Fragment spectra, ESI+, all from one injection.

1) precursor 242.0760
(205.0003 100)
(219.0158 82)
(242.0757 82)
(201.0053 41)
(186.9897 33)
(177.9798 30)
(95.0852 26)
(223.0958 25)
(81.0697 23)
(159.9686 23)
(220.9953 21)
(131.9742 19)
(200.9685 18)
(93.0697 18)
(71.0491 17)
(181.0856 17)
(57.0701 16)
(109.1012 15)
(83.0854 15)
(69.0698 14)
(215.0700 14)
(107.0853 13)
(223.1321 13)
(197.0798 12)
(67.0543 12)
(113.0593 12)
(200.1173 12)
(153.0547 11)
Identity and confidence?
By mass alone: 113.0593 C6H9O2+, 71.0491 C4H7O+, 57.0701 C4H9+. Retention time: 25 s.

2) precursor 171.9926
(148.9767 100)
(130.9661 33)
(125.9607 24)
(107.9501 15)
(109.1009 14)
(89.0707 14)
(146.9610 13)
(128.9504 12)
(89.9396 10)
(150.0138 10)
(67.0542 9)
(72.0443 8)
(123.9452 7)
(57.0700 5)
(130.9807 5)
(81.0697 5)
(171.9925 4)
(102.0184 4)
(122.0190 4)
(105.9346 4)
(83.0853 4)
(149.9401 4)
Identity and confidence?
Likely inorganic or metal-containing ion. Retention time: 27 s.

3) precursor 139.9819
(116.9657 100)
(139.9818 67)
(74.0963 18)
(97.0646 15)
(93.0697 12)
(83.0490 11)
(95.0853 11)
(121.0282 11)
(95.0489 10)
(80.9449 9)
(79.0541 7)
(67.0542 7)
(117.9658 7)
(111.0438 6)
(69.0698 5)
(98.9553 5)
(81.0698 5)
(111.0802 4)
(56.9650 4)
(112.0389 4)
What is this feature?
No annotation. Retention time: 29 s.

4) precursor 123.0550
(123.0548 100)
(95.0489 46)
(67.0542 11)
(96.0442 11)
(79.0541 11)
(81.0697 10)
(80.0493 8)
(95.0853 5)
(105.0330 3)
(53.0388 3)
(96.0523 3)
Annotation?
Ion formula C6H7N2O+; adduct and structure open. Retention time: 31 s.

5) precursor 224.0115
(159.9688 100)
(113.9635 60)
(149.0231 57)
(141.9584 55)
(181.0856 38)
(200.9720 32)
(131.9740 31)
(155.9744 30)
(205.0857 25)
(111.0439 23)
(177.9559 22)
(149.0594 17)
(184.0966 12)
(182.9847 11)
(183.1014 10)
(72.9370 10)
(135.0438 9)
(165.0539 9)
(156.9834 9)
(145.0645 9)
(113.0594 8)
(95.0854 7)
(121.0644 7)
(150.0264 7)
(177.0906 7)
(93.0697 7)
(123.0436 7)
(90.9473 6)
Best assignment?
Reads as iron adduct ion (FeC7H10N3O2+). Retention time: 32 s.

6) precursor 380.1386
(380.1386 100) [C24H18N3O2+ (precursor)]
(132.0804 86) [C9H10N+]
(91.0540 57) [C7H7+ benzyl/tropylium]
(323.1172 34) [C22H15N2O+ (C2H3NO lost)]
(133.0835 6)
(324.1198 4)
(123.0436 4) [C7H7O2+]
Identity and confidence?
Likely Benzomalvin B, CN1C(=O)c2ccccc2-n2c(nc3ccccc3c2=O)C1=Cc1ccccc1 (C24H17N3O2, [M+H]+). Retention time: 33 s.
Chance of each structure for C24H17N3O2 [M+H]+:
  Benzomalvin B, CN1C(=O)c2ccccc2-n2c(nc3ccccc3c2=O)C1=Cc1ccccc1, p=0.72
  not listed, p=0.28

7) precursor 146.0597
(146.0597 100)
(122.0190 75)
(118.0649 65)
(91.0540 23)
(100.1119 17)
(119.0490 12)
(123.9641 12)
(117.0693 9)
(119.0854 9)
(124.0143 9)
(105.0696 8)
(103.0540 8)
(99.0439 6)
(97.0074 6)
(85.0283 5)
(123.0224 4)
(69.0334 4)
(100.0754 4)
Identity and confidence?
Ion formula probably C9H8NO+. Retention time: 34 s.

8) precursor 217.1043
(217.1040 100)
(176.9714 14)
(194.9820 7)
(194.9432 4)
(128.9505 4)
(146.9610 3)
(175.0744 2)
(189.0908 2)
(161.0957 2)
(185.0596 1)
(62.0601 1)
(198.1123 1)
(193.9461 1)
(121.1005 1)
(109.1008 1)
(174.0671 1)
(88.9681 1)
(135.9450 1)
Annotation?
Likely inorganic or metal-containing ion. Retention time: 35 s.

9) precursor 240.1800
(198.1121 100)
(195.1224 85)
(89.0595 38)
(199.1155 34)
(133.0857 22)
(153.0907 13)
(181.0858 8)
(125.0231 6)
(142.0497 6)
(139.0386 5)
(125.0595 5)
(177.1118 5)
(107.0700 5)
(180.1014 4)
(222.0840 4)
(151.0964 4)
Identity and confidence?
Likely formula C10H22O5 ([M+NH4]+, ion C10H26NO5+). Some main peaks are unassigned, so the spectrum may be mixed. Retention time: 35 s.

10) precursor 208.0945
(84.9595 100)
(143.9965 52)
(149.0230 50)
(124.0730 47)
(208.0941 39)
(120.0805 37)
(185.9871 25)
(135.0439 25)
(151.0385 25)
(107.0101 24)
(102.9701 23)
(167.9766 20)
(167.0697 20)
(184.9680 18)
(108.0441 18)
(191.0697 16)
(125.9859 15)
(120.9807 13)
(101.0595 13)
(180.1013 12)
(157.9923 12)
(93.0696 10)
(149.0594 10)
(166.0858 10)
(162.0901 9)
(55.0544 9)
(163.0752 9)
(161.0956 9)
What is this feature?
Ion formula probably C9H15NNaO3+. This spectrum alone may not be enough to confirm it. Retention time: 37 s.

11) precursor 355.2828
(253.9980 100)
(328.0708 92)
(272.0074 54)
(95.0853 53) [C7H11+]
(81.0698 47) [C6H9+]
(109.1009 43) [C8H13+]
(245.2258 36) [C18H29+]
(263.2364 34) [C18H31O+ (C3H8O3 lost)]
(226.9508 26)
(121.1008 24) [C9H13+]
(337.2735 22) [C21H37O3+ (H2O lost)]
(308.8990 22)
(67.0542 21) [C5H7+]
(83.0853 20) [C6H11+]
(240.9659 19)
(133.1006 19) [C10H13+]
(57.0700 18) [C4H9+]
(107.0853 12) [C8H11+]
(93.0698 12) [C7H9+]
(97.1011 11) [C7H13+]
(69.0699 11) [C5H9+]
(212.9717 10)
(123.1159 9) [C9H15+]
(147.1162 9) [C11H15+]
(235.9869 9)
(97.0648 9) [C6H9O+]
(230.9826 8)
(71.0854 8) [C5H11+]
What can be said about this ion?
Ion formula C21H39O4+; adduct and structure open. Retention time: 37 s.

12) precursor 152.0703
(110.0598 100) [C6H8NO+ (C2H2O lost)]
(152.0698 17) [C8H10NO2+ (precursor)]
(79.0541 16) [C6H7+ (C2H3NO2 lost)]
(111.0438 15) [C6H7O2+ (C2H3N lost)]
(135.0438 14) [C8H7O2+ (NH3 lost)]
(107.0853 14)
(135.0802 13)
(111.9681 12)
(107.0489 12) [C7H7O+ (CH3NO lost)]
(111.0801 11)
(83.0490 10) [C5H7O+ (C3H3NO lost)]
(93.0697 9) [C7H9+ (CHNO2 lost)]
(125.0595 9) [C7H9O2+ (HCN lost)]
(125.0958 8)
(67.0542 7) [C5H7+ (C3H3NO2 lost)]
(129.9784 7)
(105.0697 6)
(81.0697 6) [C6H9+ (C2HNO2 lost)]
(128.9862 5)
(70.9417 5)
(95.0490 5) [C6H7O+ (C2H3NO lost)]
(115.0387 4)
(55.0181 4) [C3H3O+ (C5H7NO lost)]
(123.0801 4)
(95.0853 4)
(97.0647 4) [C6H9O+ (C2HNO lost)]
Identity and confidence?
Likely formula C8H9NO2 ([M+H]+, ion C8H10NO2+). Retention time: 39 s.
Chance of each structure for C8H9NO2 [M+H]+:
  Acetaminophen, CC(=O)Nc1ccc(O)cc1, p=0.50
  3-Acetamidophenol, CC(=O)Nc1cccc(O)c1, p=0.13
  N-(6-oxocyclohexa-1,4-dien-1-yl)acetamide, CC(=O)NC1=CCC=CC1=O, p=0.03
  not listed, p=0.34

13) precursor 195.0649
(153.0906 100)
(137.0594 56) [C8H9O2+ (C2H2O2 lost)]
(125.0230 53) [C6H5O3+ (C4H6O lost)]
(181.0855 49)
(142.0496 45)
(139.0387 35) [C7H7O3+ (C3H4O lost)]
(125.0594 32) [C7H9O2+ (C3H2O2 lost)]
(180.1015 29)
(139.0750 25) [C8H11O2+ (C2O2 lost)]
(109.0646 23) [C7H9O+ (C3H2O3 lost)]
(81.0697 21) [C6H9+]
(115.0387 16) [C5H7O3+ (C5H4O lost)]
(111.0802 15) [C7H11O+ (C3O3 lost)]
(97.0282 12) [C5H5O2+ (C5H6O2 lost)]
(156.1016 12)
(100.0391 10)
(83.0126 9) [C4H3O2+]
(135.0802 9)
(171.1011 9)
(151.0751 7) [C9H11O2+ (CO2 lost)]
(138.0910 6)
(133.0646 6) [C9H9O+ (CH2O3 lost)]
(57.0700 6)
(124.0391 6)
(178.0858 6)
(163.0750 6)
(86.0962 6)
(125.0958 6)
What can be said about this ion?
Likely formula C10H10O4 ([M+H]+, ion C10H11O4+). Retention time: 40 s.

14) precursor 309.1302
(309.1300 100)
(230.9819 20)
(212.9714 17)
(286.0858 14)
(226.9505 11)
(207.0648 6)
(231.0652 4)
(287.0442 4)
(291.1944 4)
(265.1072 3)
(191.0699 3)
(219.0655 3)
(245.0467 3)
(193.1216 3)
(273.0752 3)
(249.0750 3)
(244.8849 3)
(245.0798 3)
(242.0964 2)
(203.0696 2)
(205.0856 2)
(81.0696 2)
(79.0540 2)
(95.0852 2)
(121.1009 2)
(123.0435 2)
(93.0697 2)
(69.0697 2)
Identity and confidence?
Ion formula C12H17N6O4+; adduct and structure open. A better scan would help confirm this. Retention time: 40 s.

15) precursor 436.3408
(149.0231 100) [C8H5O3+]
(167.0330 14) [C8H7O4+]
(57.0700 13) [C4H9+]
(71.0856 8) [C5H11+]
(330.3461 5)
What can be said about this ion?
Likely formula C26H42O4 ([M+NH4]+, ion C26H46NO4+). Retention time: 41 s.
Chance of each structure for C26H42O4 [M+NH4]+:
  Dinonyl phthalate, CCCCCCCCCOC(=O)c1ccccc1C(=O)OCCCCCCCCC, p=0.11
  Octyl decyl phthalate, CCCCCCCCCCOC(=O)c1ccccc1C(=O)OCCCCCCCC, p=0.05
  1-O-heptyl 2-O-undecyl benzene-1,2-dicarboxylate, CCCCCCCCCCCOC(=O)c1ccccc1C(=O)OCCCCCCC, p=0.04
  bis(2-ethylheptyl) benzene-1,2-dicarboxylate, CCCCCC(CC)COC(=O)c1ccccc1C(=O)OCC(CC)CCCCC, p=0.03
  not listed, p=0.77

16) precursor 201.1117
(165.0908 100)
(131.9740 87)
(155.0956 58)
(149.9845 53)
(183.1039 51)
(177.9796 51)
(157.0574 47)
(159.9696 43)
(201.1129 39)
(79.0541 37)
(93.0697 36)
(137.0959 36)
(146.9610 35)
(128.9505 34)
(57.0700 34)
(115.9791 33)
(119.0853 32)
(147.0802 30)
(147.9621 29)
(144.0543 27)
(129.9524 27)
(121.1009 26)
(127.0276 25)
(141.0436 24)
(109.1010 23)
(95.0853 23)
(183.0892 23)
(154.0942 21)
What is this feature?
Ion formula C10H17O4+; adduct and structure open. A better scan would help confirm this. Retention time: 42 s.

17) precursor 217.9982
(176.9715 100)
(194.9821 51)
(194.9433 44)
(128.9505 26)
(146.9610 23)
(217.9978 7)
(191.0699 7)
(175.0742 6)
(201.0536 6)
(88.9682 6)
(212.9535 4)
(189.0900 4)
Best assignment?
Reads as iron adduct ion (FeC5H10N2O4+). Retention time: 44 s.

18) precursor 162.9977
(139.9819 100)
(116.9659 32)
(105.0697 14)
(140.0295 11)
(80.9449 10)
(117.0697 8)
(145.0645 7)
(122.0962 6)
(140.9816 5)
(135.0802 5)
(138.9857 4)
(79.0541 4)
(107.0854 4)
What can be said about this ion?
Likely inorganic or metal-containing ion. A better scan would help confirm this. Retention time: 45 s.

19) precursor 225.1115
(184.0963 100)
(225.1102 65) [C12H17O4+ (precursor)]
(123.0439 52) [C7H7O2+]
(161.9693 35)
(135.0437 35) [C8H7O2+ (C4H10O2 lost)]
(162.0070 33)
(207.0650 29)
(165.0905 28) [C10H13O2+ (C2H4O2 lost)]
(207.1008 25) [C12H15O3+ (H2O lost)]
(113.0595 24) [C6H9O2+]
(95.0853 21) [C7H11+]
(84.9594 19)
(93.0698 19) [C7H9+]
(139.0750 18) [C8H11O2+ (C4H6O2 lost)]
(160.9711 16)
(150.0911 16)
(179.1061 15) [C11H15O2+ (CH2O2 lost)]
(165.0540 15) [C9H9O3+ (C3H8O lost)]
(159.9688 15)
(123.0801 15) [C8H11O+]
(183.1022 14) [C10H15O3+ (C2H2O lost)]
(119.0851 14) [C9H11+]
(161.0959 14) [C11H13O+ (CH2O2 + H2O lost)]
(81.0698 14) [C6H9+]
(180.1013 14)
(67.0542 14) [C5H7+]
(167.0698 13) [C9H11O3+ (C3H6O lost)]
(189.0910 13) [C12H13O2+ (2 H2O lost)]
What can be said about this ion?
Likely formula C12H16O4 ([M+H]+, ion C12H17O4+). Retention time: 46 s.

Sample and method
Mass spectrometer: Q Exactive
Method: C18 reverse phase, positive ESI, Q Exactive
Run type: blank
Data set: Chemical and Genetic Fungal Diversity
Repository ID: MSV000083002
